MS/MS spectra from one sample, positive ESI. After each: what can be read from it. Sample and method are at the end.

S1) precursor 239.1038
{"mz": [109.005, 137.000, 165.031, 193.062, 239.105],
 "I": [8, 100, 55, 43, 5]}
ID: [M+H]+ of C9H19O5P; best candidate, uncertain: ethyl 3-diethoxyphosphorylpropanoate, CCOC(=O)CCP(=O)(OCC)OCC. tR 6.0 min.
Ranked candidates for C9H19O5P [M+H]+: ethyl 3-diethoxyphosphorylpropanoate, CCOC(=O)CCP(=O)(OCC)OCC 0.55; ethyl 2-diethoxyphosphorylpropanoate, CCOC(=O)C(C)P(=O)(OCC)OCC 0.05; something else 0.40
Annotated peaks: 239.105: precursor; 193.062: C7H14O4P+; 165.031: C5H10O4P+; 137.000: C3H6O4P+; 109.005: C2H6O3P+

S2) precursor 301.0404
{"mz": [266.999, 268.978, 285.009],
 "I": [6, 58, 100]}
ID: Reads as siloxane background ion. tR 6.1 min.

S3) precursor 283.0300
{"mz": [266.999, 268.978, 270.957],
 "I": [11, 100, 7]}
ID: Reads as inorganic or metal-containing ion. tR 6.1 min.

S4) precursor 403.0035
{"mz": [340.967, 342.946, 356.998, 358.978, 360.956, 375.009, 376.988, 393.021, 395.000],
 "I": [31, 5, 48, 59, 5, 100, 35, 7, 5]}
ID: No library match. Tentative formulas, best first: C19H12ClO6S+, score 0.16. Neutral losses: CO to 375.009, CH2O2 to 356.998. tR 6.2 min.

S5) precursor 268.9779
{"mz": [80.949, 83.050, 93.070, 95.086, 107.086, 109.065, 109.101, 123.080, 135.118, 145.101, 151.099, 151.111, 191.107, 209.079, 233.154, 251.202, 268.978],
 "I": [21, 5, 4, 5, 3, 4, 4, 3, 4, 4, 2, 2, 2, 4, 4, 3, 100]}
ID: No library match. Formula: undetermined. tR 6.2 min.

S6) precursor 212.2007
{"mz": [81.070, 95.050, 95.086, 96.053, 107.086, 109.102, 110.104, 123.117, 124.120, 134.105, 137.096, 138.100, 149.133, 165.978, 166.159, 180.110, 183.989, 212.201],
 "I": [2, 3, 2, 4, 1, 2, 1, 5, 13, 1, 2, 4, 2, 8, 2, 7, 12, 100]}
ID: Best ion formula, uncertain: C13H26NO+. A better scan would help confirm this. tR 6.5 min.

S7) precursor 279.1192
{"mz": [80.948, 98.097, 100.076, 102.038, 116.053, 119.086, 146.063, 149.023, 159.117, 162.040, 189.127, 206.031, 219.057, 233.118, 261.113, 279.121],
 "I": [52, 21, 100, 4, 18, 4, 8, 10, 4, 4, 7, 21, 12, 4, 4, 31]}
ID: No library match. Formula: undetermined. By mass alone: 100.076 C5H10NO+. tR 6.5 min.

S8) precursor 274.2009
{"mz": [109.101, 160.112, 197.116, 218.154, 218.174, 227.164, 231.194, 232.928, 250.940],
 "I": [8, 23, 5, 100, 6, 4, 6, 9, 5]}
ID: Composition C14H28NO4+; not identified further. A better scan would help confirm this. tR 6.6 min.

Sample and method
Source given for the study: environmental samples
Acquired on: Q Exactive
Preparation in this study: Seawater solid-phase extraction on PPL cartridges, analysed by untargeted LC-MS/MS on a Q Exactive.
Material: coastal sea water DOM
Extract: PPL solid-phase extraction
Title: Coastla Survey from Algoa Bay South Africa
